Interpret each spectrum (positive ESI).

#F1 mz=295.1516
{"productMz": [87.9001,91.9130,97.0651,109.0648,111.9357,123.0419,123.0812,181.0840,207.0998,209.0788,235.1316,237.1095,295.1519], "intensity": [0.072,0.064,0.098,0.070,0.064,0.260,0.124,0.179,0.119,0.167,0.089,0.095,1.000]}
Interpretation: Ion formula probably C14H24NaO5+. Confidence 0.74. Retention time: 3.8 min.
Annotated peaks: 97.0651: C6H9O+; 109.0648: C7H9O+; 123.0419: C5H8NaO2+; 123.0812: C8H11O+; 181.0840: C8H14NaO3+; 207.0998: C10H16NaO3+ (loss of C4H8O2); 209.0788: C9H14NaO4+ (loss of C5H10O); 235.1316: C12H20NaO3+ (loss of C2H4O2); 237.1095: C11H18NaO4+ (loss of C3H6O); 295.1519: C14H24NaO5+ precursor

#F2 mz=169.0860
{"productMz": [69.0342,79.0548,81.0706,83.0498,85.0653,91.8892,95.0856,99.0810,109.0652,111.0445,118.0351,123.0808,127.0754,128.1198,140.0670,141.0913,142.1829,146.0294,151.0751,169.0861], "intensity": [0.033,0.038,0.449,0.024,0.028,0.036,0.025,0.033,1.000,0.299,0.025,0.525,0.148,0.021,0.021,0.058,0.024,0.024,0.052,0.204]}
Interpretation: C9H13O3+; most likely C9H12O3 as [M+H]+. No structure assigned. Confidence 0.78. Retention time: 4.1 min.
Annotated peaks: 81.0706: C6H9+ (loss of C3H4O3); 109.0652: C7H9O+ (loss of C2H4O2); 111.0445: C6H7O2+ (loss of C3H6O); 123.0808: C8H11O+ (loss of CH2O2); 127.0754: C7H11O2+ (loss of C2H2O); 141.0913: C8H13O2+ (loss of CO); 151.0751: C9H11O2+ (loss of H2O); 169.0861: C9H13O3+ precursor
Chance of each structure for C9H12O3 [M+H]+: 3-methyl-2-(3-oxobutyl)-2H-furan-5-one, CC(=O)CCC1OC(=O)C=C1C 0.24; CC(=O)CCC1=C(C)COC1=O (in silico) 0.08; 3,5-dimethyl-5-(2-oxopropyl)furan-2-one, CC(=O)CC1(C)C=C(C)C(=O)O1 0.05; 2-(3-oxobutyl)cyclopentane-1,3-dione, CC(=O)CCC1C(=O)CCC1=O 0.03; something else 0.60

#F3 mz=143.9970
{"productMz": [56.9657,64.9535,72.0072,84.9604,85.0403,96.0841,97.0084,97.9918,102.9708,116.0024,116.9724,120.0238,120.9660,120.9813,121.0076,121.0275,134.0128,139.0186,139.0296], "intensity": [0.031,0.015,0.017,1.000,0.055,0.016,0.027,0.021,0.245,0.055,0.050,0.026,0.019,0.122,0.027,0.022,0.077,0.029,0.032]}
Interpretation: Reads as calcium adduct ion (CaC4H5N2Na+). Confidence 0.80. Retention time: 4.1 min.

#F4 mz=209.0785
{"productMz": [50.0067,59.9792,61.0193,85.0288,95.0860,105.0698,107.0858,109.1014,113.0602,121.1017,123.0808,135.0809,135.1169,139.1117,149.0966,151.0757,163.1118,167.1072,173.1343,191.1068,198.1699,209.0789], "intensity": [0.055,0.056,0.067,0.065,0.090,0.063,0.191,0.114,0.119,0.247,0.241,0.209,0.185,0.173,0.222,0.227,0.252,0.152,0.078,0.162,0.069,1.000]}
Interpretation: Ion formula probably C9H14NaO4+. Confidence 0.64. Retention time: 4.0 min.
Annotated peaks: 85.0288: C4H5O2+; 95.0860: C7H11+; 105.0698: C8H9+; 107.0858: C8H11+; 113.0602: C6H9O2+ (loss of C3H5NaO2); 123.0808: C8H11O+ (loss of CH3NaO3); 135.0809: C9H11O+ (loss of H3NaO3); 151.0757: C9H11O2+ (loss of H3NaO2); 209.0789: C9H14NaO4+ precursor

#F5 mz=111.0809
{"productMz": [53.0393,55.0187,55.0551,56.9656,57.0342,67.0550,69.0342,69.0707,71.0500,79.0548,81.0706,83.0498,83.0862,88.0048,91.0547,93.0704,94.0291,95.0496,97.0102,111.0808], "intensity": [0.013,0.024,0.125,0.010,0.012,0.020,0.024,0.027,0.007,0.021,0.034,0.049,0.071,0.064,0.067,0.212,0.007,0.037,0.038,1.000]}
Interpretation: C7H11O+; most likely C7H10O as [M+H]+. No structure assigned. Confidence 0.85. Retention time: 4.0 min.
Annotated peaks: 53.0393: C4H5+ (loss of C3H6O); 55.0187: C3H3O+ (loss of C4H8); 55.0551: C4H7+ (loss of C3H4O); 57.0342: C3H5O+ (loss of C4H6); 67.0550: C5H7+ (loss of C2H4O); 69.0342: C4H5O+ (loss of C3H6); 69.0707: C5H9+ (loss of C2H2O); 79.0548: C6H7+ (loss of CH4O); 81.0706: C6H9+ (loss of CH2O); 83.0498: C5H7O+ (loss of C2H4); 83.0862: C6H11+ (loss of CO); 93.0704: C7H9+ (loss of H2O); 95.0496: C6H7O+ (loss of CH4); 111.0808: C7H11O+ precursor

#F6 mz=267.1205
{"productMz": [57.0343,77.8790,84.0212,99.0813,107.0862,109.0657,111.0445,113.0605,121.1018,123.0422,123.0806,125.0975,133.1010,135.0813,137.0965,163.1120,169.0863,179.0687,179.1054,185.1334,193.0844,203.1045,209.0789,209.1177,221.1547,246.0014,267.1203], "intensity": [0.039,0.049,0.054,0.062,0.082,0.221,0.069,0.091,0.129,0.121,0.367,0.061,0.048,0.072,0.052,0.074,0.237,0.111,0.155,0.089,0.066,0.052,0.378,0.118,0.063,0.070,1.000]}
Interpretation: C12H20NaO5+; most likely C12H20O5 as [M+Na]+. No structure assigned. Confidence 0.76. Retention time: 4.0 min.
Annotated peaks: 57.0343: C3H5O+; 99.0813: C6H11O+; 107.0862: C8H11+; 109.0657: C7H9O+; 111.0445: C6H7O2+; 113.0605: C6H9O2+; 121.1018: C9H13+; 123.0422: C5H8NaO2+; 123.0806: C8H11O+; 133.1010: C10H13+; 135.0813: C9H11O+; 137.0965: C9H13O+; 163.1120: C11H15O+; 169.0863: C9H13O3+ (loss of C3H7NaO2); 179.0687: C8H12NaO3+ (loss of C4H8O2); 179.1054: C9H16NaO2+ (loss of C3H4O3); 193.0844: C9H14NaO3+ (loss of C3H6O2); 203.1045: C11H16NaO2+ (loss of CH2O2 + H2O); 209.0789: C9H14NaO4+ (loss of C3H6O); 209.1177: C12H17O3+ (loss of H3NaO2); 267.1203: C12H20NaO5+ precursor

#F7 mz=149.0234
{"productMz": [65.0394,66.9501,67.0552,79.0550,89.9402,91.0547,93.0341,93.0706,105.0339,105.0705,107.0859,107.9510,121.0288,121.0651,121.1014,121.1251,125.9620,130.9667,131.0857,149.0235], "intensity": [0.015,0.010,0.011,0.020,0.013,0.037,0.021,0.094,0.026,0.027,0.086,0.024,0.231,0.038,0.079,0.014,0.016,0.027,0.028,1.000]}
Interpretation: Ion formula C8H5O3+; adduct and structure open. Retention time: 4.0 min.

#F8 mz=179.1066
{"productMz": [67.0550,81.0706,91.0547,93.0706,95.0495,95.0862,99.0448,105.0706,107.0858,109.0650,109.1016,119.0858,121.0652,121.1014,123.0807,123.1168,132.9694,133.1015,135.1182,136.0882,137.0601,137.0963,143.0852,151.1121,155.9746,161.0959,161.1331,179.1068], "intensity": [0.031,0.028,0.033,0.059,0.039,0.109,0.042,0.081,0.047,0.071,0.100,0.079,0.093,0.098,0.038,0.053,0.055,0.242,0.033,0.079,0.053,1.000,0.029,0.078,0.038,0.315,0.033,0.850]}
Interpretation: C11H15O2+; most likely C11H14O2 as [M+H]+. No structure assigned. Likely class: Organooxygen compounds. Confidence 0.84. Retention time: 3.8 min.
Annotated peaks: 93.0706: C7H9+ (loss of C4H6O2); 95.0862: C7H11+ (loss of C4H4O2); 99.0448: C5H7O2+ (loss of C6H8); 105.0706: C8H9+ (loss of C3H6O2); 107.0858: C8H11+ (loss of C3H4O2); 109.0650: C7H9O+ (loss of C4H6O); 109.1016: C8H13+ (loss of C3H2O2); 119.0858: C9H11+ (loss of C2H4O2); 121.0652: C8H9O+ (loss of C3H6O); 121.1014: C9H13+ (loss of C2H2O2); 123.1168: C9H15+ (loss of C2O2); 133.1015: C10H13+ (loss of CH2O2); 137.0601: C8H9O2+ (loss of C3H6); 137.0963: C9H13O+ (loss of C2H2O); 151.1121: C10H15O+ (loss of CO); 161.0959: C11H13O+ (loss of H2O); 179.1068: C11H15O2+ precursor
Chance of each structure for C11H14O2 [M+H]+: 3-acetyl-2,4,4-trimethylcyclohexa-2,5-dien-1-one, CC(=O)C1=C(C)C(=O)C=CC1(C)C 0.16; 2,6-dimethyl-6-(2-oxopropyl)cyclohexa-2,4-dien-1-one, CC(=O)CC1(C)C=CC=C(C)C1=O 0.10; 5-acetyl-4,6,6-trimethylcyclohexa-2,4-dien-1-one, CC(=O)C1=C(C)C=CC(=O)C1(C)C 0.07; something else 0.67

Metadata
Sample origin: Homo sapiens
Instrument: Q Exactive
Preparation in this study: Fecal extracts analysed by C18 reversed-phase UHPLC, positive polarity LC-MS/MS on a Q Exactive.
Sample metadata: time: day 03; material: feces; method: C18 RP-UHPLC, positive LC-MS/MS, Q Exactive
Dataset: SEED - Hyperbaric Follow-Up Nov 2020
Repository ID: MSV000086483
